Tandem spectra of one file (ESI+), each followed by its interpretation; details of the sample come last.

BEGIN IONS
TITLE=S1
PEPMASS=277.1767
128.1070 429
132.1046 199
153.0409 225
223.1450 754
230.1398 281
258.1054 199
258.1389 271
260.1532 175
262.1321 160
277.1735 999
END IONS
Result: Formula candidates: C12H25N2O5+ 0.43. Precursor loses 3 H2O to 223.1450. Small ions: 128.1070 C7H14NO+. Observed at 37 s.

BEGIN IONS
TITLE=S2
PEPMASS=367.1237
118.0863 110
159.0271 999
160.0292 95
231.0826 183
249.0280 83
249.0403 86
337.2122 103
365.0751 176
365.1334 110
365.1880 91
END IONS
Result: Small ions: 118.0863 C5H12NO2+. Observed at 31 s.

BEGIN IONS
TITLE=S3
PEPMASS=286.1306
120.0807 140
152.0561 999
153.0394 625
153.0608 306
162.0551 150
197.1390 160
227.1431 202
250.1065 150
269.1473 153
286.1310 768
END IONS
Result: Small ions: 120.0807 C8H10N+. Observed at 61 s.

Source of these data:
Organism or sample type: Mus musculus
Acquired on: maXis
Study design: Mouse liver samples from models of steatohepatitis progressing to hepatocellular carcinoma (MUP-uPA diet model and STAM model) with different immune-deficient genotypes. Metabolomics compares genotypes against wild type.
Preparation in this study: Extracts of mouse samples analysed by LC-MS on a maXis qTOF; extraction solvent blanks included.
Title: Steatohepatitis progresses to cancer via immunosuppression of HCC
Tags: HCC, NAFLD, NASH
